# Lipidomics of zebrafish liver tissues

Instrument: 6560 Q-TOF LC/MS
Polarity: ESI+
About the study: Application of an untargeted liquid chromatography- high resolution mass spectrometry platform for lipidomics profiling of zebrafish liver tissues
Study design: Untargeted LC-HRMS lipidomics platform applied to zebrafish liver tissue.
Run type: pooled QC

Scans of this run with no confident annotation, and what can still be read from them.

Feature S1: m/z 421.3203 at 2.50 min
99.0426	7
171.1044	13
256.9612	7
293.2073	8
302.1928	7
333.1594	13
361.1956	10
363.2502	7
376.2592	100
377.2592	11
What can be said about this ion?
Precursor loses C2H7N to 376.2592. Best ion formula, uncertain: C23H41N4O3+.

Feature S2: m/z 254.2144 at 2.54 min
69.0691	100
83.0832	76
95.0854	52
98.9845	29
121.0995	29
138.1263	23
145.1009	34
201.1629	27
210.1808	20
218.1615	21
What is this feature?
Assigned ions: 201.1629 C15H21+, 95.0854 C7H11+, 69.0691 C5H9+. Ion formula C15H28NO2+; adduct and structure open.

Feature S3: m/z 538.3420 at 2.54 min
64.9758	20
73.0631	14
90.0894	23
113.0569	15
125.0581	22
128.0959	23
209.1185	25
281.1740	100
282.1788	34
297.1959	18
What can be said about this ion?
Ion formula C29H48NO8+; adduct and structure open. A better scan would help confirm this.

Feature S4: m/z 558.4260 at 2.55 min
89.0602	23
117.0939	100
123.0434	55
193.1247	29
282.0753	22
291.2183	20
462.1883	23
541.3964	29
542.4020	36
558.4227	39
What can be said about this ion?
Precursor loses NH3 to 541.3964. Low-mass fragments fit 89.0602 C4H9O2+.

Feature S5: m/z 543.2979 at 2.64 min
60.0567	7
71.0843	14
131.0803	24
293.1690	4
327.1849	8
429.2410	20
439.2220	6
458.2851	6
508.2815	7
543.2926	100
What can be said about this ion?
Best ion formula, uncertain: C29H44NaO8+. This ion alone may not settle the call.

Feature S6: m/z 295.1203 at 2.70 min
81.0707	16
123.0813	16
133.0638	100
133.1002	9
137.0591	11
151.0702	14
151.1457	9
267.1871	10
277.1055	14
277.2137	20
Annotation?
Precursor loses C6H10O5 to 133.0638. Peaks explained: 277.1055 C15H17O5+, 133.0638 C9H9O+, 123.0813 C8H11O+, 81.0707 C6H9+. Best ion formula, uncertain: C15H19O6+.

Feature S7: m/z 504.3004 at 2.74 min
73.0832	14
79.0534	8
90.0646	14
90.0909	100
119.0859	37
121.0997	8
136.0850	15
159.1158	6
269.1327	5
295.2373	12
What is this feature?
Low-mass fragments fit 119.0859 C9H11+, 90.0909 C4H12NO+, 79.0534 C6H7+.

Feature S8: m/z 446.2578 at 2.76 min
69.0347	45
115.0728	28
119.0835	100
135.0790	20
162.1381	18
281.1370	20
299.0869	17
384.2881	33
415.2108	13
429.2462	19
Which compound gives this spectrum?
Precursor loses CH5N to 415.2108. Ion formula C25H36NO6+; adduct and structure open. A better scan would help confirm this. Some main peaks are unassigned, so the spectrum may be mixed.

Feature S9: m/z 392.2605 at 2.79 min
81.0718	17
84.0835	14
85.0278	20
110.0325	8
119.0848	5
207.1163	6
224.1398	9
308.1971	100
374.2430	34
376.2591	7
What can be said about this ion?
Best ion formula, uncertain: C21H34N3O4+. A better scan would help confirm this.

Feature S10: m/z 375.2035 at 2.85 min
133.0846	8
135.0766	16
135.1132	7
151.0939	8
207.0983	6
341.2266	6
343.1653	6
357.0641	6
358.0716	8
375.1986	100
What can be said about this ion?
Best ion formula, uncertain: C22H31O3S+. A better scan would help confirm this.

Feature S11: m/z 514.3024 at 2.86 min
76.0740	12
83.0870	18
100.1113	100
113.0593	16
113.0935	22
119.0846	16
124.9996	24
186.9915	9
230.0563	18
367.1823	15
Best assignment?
Low-mass fragments fit 100.1113 C6H14N+.

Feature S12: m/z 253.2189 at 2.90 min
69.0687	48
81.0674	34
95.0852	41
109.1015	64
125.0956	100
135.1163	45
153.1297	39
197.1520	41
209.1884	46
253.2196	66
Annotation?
No annotation.

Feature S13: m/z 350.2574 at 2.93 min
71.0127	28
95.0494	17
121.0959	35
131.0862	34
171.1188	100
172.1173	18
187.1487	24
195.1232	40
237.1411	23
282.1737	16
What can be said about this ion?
Low-mass fragments fit 131.0862 C10H11+, 121.0959 C4H13N2O2+, 95.0494 C6H7O+, 71.0127 C3H3O2+.

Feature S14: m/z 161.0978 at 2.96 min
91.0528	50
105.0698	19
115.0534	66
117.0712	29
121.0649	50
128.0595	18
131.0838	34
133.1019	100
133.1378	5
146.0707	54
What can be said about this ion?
Precursor loses CO to 133.1019, C2H6O to 115.0534. Ion formula C11H13O+; adduct and structure open. A better scan would help confirm this.
Structure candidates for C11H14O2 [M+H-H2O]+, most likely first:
- 4-tert-Butylbenzoic acid, CC(C)(C)c1ccc(C(=O)O)cc1 15%
- other 85%

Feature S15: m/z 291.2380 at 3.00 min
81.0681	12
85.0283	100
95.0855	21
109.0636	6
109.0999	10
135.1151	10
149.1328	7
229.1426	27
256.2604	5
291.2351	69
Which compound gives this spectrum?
Low-mass fragments fit 85.0283 C4H5O2+.

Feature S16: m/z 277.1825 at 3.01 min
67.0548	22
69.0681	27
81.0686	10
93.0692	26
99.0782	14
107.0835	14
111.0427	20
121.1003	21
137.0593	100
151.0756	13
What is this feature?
Best ion formula, uncertain: C17H25O3+. The call may need more than this one scan.
Structure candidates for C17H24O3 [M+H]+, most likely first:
- 13-Keto-8(14)-Podocarpen-18-oic acid, CC1(C(=O)O)CCCC2(C)C3CCC(=O)C=C3CCC12 43%
- other 57%

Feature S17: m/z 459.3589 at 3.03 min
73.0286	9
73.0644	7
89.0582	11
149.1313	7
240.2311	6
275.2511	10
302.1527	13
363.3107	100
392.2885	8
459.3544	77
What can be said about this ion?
Low-mass fragments fit 73.0286 C3H5O2+.

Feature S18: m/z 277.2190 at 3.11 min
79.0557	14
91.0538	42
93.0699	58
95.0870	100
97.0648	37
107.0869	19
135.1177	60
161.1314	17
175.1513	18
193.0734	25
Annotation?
Best ion formula, uncertain: C18H29O2+. May be an in-source fragment.

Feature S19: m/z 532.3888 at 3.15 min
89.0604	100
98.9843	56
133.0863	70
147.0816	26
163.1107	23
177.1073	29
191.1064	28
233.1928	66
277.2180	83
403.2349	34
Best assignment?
Peaks explained: 403.2349 C20H35O8+, 191.1064 C12H15O2+, 163.1107 C11H15O+. Likely CC(C)(C)CC(C)(C)c1ccc(OCCOCCOCCOCCOCCOCCOCCO)cc1 (C28H50O8, [M+NH4]+). Class: Benzene and substituted derivatives.
Structure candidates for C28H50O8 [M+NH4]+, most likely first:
- CC(C)(C)CC(C)(C)c1ccc(OCCOCCOCCOCCOCCOCCOCCO)cc1 74%
- other 26%

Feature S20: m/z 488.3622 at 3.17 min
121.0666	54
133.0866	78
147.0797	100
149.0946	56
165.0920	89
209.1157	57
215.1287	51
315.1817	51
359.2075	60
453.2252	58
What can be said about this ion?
Main product ions: 359.2075 C18H31O7+, 147.0797 C10H11O+. Best ion formula, uncertain: C26H50NO7+.

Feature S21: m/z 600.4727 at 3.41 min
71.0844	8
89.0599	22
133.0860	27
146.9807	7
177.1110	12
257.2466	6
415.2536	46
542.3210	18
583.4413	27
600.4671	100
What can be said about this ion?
Precursor loses NH3 to 583.4413. [M+NH4]+ of C30H62O10; a weak lead is Polidocanol, CCCCCCCCCCCCOCCOCCOCCOCCOCCOCCOCCOCCOCCO or something close to it. Class: Organooxygen compounds. A better scan would help confirm this.
Structure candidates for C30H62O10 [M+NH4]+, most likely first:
- Polidocanol, CCCCCCCCCCCCOCCOCCOCCOCCOCCOCCOCCOCCOCCO 65%
- CCCCCCCCCCCCC(O)COCCOCCOCCOCCOCCOCCOCCOCCO 6%
- CCCCCCCOCCOCCOCCOCCOCCOCCOCCOCCOCCOCCCCC 4%
- CCCCCCCOCCOCCOCCOCCOCCOCCOCCOCCOCCOCC(C)CC 3%
- other 22%

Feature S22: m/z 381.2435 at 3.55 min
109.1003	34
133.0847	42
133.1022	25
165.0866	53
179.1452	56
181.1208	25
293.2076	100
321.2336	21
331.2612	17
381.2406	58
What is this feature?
Best ion formula, uncertain: C23H34NaO3+. This ion alone may not settle the call.

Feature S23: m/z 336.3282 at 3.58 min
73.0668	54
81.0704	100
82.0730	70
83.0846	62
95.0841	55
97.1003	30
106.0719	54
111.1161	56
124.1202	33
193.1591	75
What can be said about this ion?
Fragments: 193.1591 C13H21O+, 111.1161 C8H15+, 83.0846 C6H11+, 81.0704 C6H9+. Tentatively the lipid FA 22:2 amide (C22H41NO, [M+H]+).

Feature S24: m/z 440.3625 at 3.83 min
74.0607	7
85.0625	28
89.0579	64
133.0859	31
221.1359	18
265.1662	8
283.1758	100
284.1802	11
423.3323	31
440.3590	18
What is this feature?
Precursor loses NH3 to 423.3323. Ion C22H50NO7+, likely [M+NH4]+ of C22H46O7; structure open. Class: Organooxygen compounds. A better scan would help confirm this.
Structure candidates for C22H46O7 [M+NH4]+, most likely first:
- CCCCCCCCCCOCCOCCOCCOCCOCCOCCO 39%
- other 61%

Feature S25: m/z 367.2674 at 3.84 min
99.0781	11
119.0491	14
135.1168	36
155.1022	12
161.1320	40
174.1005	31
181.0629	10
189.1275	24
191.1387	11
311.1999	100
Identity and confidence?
Precursor loses C4H8 to 311.1999. Best ion formula, uncertain: C25H35O2+. A better scan would help confirm this.

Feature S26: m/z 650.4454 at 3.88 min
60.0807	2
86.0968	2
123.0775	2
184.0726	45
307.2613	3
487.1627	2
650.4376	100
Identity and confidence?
Fragments: 307.2613 C20H35O2+, 184.0726 C5H15NO4P+. Best ion formula, uncertain: C33H65NO9P+. Class: Glycerophospholipids.

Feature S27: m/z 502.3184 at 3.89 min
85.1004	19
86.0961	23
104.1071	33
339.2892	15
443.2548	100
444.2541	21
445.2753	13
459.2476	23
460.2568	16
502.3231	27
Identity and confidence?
Low-mass fragments fit 104.1071 C5H14NO+, 86.0961 C5H12N+, 85.1004 C6H13+.

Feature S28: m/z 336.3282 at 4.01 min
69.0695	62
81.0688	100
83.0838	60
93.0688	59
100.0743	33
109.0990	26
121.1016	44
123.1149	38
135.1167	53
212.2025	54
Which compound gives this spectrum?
Main product ions: 135.1167 C10H15+, 121.1016 C9H13+, 93.0688 C7H9+, 81.0688 C6H9+, 69.0695 C5H9+. Best ion formula, uncertain: C22H42NO+.

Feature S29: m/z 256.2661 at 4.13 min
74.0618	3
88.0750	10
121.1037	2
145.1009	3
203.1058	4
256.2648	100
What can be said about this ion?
Ion C16H34NO+, likely [M+H]+ of C16H33NO; structure open.

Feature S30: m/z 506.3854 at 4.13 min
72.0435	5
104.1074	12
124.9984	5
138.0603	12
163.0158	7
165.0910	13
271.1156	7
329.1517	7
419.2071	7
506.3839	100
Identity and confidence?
Low-mass fragments fit 104.1074 C5H14NO+, 72.0435 C3H6NO+.

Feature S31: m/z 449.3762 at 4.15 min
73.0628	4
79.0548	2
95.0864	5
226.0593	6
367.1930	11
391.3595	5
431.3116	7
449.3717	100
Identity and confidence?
Best ion formula, uncertain: C25H50N2NaO3+. This ion alone may not settle the call.

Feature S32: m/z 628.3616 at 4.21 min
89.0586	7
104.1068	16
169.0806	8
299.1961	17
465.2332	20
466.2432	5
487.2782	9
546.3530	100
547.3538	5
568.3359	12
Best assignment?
Precursor loses C2H4O2 to 568.3359. Low-mass fragments fit 104.1068 C5H14NO+, 89.0586 C4H9O2+.

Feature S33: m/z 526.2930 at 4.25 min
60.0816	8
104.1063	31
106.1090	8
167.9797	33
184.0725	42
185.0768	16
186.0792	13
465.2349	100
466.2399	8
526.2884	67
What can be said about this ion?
Low-mass fragments fit 104.1063 C5H14NO+, 60.0816 C3H10N+.

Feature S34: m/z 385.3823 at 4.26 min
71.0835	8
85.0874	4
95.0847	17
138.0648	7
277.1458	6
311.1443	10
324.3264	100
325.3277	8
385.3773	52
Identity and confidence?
Best ion formula, uncertain: C23H49N2O2+. A better scan would help confirm this.
Structure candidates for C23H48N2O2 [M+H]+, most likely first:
- CC(C)CCCCCCCCCCCCCCC(=O)NCCC[N+](C)(C)[O-] 13%
- N,N-dimethyl-3-(octadecanoylamino)propan-1-amine oxide, CCCCCCCCCCCCCCCCCC(=O)NCCC[N+](C)(C)[O-] 6%
- N-[3-(2-hydroxyethylamino)propyl]octadecanamide, CCCCCCCCCCCCCCCCCC(=O)NCCCNCCO 5%
- N-[3-(1-hydroxyethylamino)propyl]octadecanamide, CCCCCCCCCCCCCCCCCC(=O)NCCCNC(C)O 3%
- N-[2-(2-hydroxyethylamino)ethyl]nonadecanamide, CCCCCCCCCCCCCCCCCCC(=O)NCCNCCO 3%
- other 70%
